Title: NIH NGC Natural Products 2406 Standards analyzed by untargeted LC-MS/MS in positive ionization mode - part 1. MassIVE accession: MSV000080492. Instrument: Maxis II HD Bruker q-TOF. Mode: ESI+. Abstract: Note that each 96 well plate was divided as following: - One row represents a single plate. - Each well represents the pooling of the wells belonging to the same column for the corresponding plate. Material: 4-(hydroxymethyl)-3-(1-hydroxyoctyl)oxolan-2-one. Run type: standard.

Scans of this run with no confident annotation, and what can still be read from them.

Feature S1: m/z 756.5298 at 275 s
(107.088,22), (109.100,19) C8H13+, (123.084,19), (125.097,46) C8H13O+, (149.097,34) C10H13O+, (159.116,17) C12H15+, (195.139,15) C12H19O2+, (265.187,19), (657.441,40) C39H61O8+ (C2H13NO3 lost), (675.452,100) C39H63O9+ (C2H11NO2 lost), (676.457,23), (689.459,18) C40H65O9+ (CH9NO2 lost), (707.485,18), (756.519,16) C41H74NO11+ (precursor)
Ion formula probably C41H74NO11+. This ion alone may not settle the call. Estimated probability 0.51.

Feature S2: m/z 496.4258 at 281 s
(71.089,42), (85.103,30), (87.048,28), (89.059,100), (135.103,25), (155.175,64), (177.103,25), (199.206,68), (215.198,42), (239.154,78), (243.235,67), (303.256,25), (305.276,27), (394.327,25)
Ion formula probably C26H58NO7+. This scan alone may not settle the call.

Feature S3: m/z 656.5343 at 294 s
(71.089,8), (81.069,7) C6H9+, (85.103,16) C6H13+, (89.061,23), (117.093,7), (133.085,29), (155.182,17), (161.117,7) C8H17O3+, (180.112,6), (243.232,12) C15H31O2+, (287.244,8), (481.376,23) C25H53O8+ (C9H21NO2 lost), (482.370,10) C24H52NO8+ (C10H22O2 lost), (656.533,100) C34H74NO10+ (precursor)
Ion formula probably C34H74NO10+. Estimated probability 0.58.

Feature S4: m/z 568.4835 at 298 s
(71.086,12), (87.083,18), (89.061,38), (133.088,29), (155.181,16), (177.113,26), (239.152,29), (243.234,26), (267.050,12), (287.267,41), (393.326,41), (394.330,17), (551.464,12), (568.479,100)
Ion formula probably C30H66NO8+. This scan alone may not settle the call.
